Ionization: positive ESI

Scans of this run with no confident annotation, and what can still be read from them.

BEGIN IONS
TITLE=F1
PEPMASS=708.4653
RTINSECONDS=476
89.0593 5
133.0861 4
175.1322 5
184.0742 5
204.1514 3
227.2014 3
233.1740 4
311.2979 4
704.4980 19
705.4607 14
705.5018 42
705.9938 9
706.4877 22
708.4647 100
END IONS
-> Fragments with one fitting formula: 133.0861 C6H13O3+, 89.0593 C4H9O2+.

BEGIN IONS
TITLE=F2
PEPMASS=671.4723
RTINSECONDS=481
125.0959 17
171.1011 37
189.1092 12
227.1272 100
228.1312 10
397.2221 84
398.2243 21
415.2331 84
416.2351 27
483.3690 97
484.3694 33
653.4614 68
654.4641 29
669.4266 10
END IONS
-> Composition C37H67O10+; not identified further. A better scan would help confirm this.

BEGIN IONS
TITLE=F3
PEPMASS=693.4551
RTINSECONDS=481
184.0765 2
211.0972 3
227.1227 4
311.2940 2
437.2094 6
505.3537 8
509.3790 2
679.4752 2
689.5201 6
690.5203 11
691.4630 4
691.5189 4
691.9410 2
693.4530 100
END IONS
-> Composition C37H66NaO10+; not identified further. A better scan would help confirm this.

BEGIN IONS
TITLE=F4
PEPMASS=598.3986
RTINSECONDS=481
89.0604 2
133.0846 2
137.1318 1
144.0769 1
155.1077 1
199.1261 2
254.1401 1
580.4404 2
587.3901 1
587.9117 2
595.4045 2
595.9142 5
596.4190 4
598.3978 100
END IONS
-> Fragments with one fitting formula: 137.1318 C10H17+.

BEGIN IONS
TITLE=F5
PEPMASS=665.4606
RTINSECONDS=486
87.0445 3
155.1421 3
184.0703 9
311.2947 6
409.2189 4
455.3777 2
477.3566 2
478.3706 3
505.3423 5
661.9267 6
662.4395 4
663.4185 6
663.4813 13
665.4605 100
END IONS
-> Unassigned.

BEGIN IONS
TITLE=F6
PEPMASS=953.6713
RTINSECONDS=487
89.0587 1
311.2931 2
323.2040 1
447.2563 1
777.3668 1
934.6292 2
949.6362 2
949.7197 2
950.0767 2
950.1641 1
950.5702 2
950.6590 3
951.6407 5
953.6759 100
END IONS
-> Best ion formula, uncertain: C48H98NaO16+. This ion alone may not settle the call.

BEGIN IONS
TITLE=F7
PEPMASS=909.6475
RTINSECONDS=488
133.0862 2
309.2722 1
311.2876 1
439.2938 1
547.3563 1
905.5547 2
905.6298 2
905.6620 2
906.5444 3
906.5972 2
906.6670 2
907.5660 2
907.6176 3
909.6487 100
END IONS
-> Best ion formula, uncertain: C46H94NaO15+. This ion alone may not settle the call.

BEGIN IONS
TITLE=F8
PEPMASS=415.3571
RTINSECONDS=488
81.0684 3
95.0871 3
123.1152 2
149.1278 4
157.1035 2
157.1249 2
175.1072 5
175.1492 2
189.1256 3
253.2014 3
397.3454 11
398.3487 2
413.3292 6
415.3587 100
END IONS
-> Mass differences fit H2O to 397.3454. Fragments with one fitting formula: 149.1278 C6H17N2O2+.

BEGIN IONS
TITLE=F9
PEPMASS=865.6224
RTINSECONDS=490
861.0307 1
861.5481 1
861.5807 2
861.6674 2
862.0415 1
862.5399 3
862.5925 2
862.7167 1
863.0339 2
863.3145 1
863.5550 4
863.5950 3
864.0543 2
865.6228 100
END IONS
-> Best ion formula, uncertain: C44H90NaO14+. This ion alone may not settle the call.

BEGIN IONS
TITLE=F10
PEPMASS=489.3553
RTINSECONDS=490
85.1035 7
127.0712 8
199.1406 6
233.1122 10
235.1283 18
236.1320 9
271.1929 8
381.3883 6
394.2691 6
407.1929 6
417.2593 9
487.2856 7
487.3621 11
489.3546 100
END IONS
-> Best ion formula, uncertain: C30H49O5+. A better scan would help confirm this.

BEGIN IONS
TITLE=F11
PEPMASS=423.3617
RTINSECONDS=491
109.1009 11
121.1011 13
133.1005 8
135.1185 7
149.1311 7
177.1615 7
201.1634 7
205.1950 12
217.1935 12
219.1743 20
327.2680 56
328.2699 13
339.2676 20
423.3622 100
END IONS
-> C30H47O+; most likely C30H46O as [M+H]+. No structure assigned. Estimated probability 0.84.
Peak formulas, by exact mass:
- 423.3622 C30H47O+ (precursor)
- 339.2676 C24H35O+ (loss of C6H12)
- 327.2680 C23H35O+ (loss of C7H12)
- 219.1743 C15H23O+
- 217.1935 C16H25+
- 205.1950 C15H25+
- 201.1634 C15H21+
- 149.1311 C11H17+
- 133.1005 C10H13+
- 121.1011 C9H13+
- 109.1009 C8H13+

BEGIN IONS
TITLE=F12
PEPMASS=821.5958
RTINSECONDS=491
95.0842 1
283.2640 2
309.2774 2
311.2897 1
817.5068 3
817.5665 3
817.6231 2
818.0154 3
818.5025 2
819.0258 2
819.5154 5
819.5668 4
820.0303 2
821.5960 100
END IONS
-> Best ion formula, uncertain: C42H86NaO13+. This ion alone may not settle the call.

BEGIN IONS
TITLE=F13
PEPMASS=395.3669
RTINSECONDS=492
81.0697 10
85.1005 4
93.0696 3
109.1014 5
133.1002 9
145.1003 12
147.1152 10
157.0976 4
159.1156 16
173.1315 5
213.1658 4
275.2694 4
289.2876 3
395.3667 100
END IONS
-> Best ion formula, uncertain: C29H47+. Estimated probability 0.88.
Peak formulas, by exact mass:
- 395.3667 C29H47+ (precursor)
- 289.2876 C21H37+
- 173.1315 C13H17+
- 159.1156 C12H15+
- 147.1152 C11H15+
- 145.1003 C11H13+
- 133.1002 C10H13+
- 109.1014 C8H13+
- 93.0696 C7H9+
- 85.1005 C6H13+
- 81.0697 C6H9+
Candidates, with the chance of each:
- Ikshusterol, CCC(CCC(C)C1CCC2C3C(O)C=C4CC(O)CCC4(C)C3CCC12C)C(C)C as [M+H-2H2O]+ (0.19)
- Stigmast-4-ene-3,6-diol, CCC(CCC(C)C1CCC2C3CC(O)C4=CC(O)CCC4(C)C3CCC12C)C(C)C as [M+H-2H2O]+ (0.04)
- CCC(CCC(C)C1CCC2C3C=CC4=CC=CCC4(C)C3CCC12C)C(C)C as [M+H]+ (0.04)
- other (0.73)

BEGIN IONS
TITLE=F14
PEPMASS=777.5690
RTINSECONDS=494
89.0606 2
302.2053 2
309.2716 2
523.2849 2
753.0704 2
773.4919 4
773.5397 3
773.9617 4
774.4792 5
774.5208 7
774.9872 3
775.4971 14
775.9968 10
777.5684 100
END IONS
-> Composition C40H82NaO12+; not identified further. This ion alone may not settle the call.

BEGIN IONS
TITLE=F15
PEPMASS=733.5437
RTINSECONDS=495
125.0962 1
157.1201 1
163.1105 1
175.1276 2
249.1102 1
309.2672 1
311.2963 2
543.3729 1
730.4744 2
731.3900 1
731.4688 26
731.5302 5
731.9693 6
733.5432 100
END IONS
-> Best ion formula, uncertain: C38H78NaO11+. This ion alone may not settle the call.

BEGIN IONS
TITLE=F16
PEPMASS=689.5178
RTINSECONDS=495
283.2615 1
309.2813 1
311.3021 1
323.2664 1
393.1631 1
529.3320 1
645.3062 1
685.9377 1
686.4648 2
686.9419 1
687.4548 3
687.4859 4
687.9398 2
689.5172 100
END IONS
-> Composition C36H74NaO10+; not identified further. This ion alone may not settle the call.

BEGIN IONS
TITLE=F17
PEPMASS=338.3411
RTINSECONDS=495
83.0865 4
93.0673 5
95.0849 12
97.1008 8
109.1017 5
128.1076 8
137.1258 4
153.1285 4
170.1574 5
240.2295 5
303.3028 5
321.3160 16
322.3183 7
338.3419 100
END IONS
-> Composition C22H44NO+; not identified further.

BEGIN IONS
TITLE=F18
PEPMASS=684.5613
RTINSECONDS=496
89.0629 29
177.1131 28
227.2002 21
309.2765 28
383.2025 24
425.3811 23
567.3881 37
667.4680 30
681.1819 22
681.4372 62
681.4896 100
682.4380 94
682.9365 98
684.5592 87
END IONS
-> Best ion formula, uncertain: C36H78NO10+. A better scan would help confirm this. Some main peaks are unassigned, so the spectrum may be mixed.

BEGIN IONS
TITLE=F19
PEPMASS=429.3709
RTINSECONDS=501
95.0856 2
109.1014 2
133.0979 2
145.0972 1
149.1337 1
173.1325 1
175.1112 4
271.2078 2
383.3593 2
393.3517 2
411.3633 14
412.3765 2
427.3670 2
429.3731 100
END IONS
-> Composition C29H49O2+; not identified further. A better scan would help confirm this.

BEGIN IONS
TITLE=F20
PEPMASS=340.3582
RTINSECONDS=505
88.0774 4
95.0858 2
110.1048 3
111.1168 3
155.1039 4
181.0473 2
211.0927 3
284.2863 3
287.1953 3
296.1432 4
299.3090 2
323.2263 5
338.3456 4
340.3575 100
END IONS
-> Best ion formula, uncertain: C22H46NO+. A better scan would help confirm this.

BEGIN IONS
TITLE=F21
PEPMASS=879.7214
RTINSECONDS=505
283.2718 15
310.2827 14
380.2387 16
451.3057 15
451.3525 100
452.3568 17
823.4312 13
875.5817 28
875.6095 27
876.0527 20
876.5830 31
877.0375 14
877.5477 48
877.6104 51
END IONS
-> Best ion formula, uncertain: C58H96NaO4+. A better scan would help confirm this. Some main peaks are unassigned, so the spectrum may be mixed.

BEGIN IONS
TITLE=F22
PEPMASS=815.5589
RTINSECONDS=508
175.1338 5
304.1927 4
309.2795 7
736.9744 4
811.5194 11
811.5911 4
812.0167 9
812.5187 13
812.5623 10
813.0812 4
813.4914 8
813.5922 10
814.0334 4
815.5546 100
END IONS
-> Best ion formula, uncertain: C42H82NNaO10P+. What was isolated is the M+1 isotope of that ion.

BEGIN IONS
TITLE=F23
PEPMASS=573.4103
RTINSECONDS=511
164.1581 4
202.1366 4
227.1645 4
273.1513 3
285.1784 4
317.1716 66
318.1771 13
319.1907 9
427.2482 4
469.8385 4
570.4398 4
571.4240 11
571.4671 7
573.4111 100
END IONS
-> Best ion formula, uncertain: C33H58NaO6+. A better scan would help confirm this. Estimated probability 0.78.
Peak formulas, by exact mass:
- 573.4111 C33H58NaO6+ (precursor)
- 317.1716 C17H26NaO4+

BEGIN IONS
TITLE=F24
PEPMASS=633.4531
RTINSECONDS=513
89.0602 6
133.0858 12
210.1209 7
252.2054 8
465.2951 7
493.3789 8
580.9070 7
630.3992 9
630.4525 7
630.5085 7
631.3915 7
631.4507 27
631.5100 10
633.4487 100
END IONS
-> Fragments with one fitting formula: 133.0858 C6H13O3+. Often a marker: 133.0858 (polyethylene glycol unit); isomers are possible.

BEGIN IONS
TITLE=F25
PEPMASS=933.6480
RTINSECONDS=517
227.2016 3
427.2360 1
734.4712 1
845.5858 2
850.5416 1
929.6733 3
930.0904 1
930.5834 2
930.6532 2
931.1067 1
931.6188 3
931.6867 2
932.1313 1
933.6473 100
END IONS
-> Best ion formula, uncertain: C48H94NaO15+. This ion alone may not settle the call.

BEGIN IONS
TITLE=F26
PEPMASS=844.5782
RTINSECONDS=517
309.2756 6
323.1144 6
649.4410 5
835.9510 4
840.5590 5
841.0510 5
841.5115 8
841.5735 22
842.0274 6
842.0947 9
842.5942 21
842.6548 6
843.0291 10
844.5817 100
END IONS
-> Best ion formula, uncertain: C47H84NNaO8P+. This ion alone may not settle the call.

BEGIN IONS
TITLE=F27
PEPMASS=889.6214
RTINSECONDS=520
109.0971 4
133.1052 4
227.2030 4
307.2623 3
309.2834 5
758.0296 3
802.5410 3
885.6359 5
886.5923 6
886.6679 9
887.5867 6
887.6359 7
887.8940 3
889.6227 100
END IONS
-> Best ion formula, uncertain: C46H90NaO14+. A better scan would help confirm this.

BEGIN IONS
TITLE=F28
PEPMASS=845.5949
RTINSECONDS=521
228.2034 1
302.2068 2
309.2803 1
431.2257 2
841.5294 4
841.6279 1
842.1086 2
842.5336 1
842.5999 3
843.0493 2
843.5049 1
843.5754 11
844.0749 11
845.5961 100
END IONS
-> Best ion formula, uncertain: C44H86NaO13+. A better scan would help confirm this.

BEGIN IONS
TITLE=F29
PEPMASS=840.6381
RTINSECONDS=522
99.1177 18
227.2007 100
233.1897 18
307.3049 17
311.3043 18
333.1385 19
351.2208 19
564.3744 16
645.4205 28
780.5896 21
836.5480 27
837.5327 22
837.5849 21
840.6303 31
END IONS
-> Best ion formula, uncertain: C44H90NO13+. A better scan would help confirm this.
